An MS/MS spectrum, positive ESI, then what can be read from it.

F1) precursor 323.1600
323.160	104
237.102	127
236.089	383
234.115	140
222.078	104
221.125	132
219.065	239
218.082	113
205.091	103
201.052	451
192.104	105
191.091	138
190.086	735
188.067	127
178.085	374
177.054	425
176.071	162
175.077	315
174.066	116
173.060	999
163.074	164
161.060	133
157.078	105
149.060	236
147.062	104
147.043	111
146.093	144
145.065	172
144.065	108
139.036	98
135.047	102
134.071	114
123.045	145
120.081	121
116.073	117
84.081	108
Best ion formula, uncertain: C16H23N2O5+. Retention time: 43 s.
Peak formulas, by exact mass: m/z 84.081 C5H10N+; m/z 120.081 C8H10N+; m/z 123.045 C7H7O2+; m/z 139.036 C2H7N2O5+; m/z 144.065 C6H10NO3+; m/z 145.065 C10H9O+; m/z 147.043 C9H7O2+; m/z 149.060 C9H9O2+; m/z 161.060 C10H9O2+; m/z 173.060 C11H9O2+; m/z 176.071 C10H10NO2+; m/z 177.054 C10H9O3+; m/z 190.086 C11H12NO2+; m/z 218.082 C12H12NO3+; m/z 219.065 C12H11O4+; m/z 222.078 C14H10N2O+•; m/z 234.115 C16H14N2+•; m/z 237.102 C15H13N2O+ (CH10O4 lost); m/z 323.160 C16H23N2O5+ precursor

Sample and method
Organism: Mus musculus
Mass spectrometer: impact
Extract: methanol-water (1:1)
Material: caecum tissue
Health: healthy
Method: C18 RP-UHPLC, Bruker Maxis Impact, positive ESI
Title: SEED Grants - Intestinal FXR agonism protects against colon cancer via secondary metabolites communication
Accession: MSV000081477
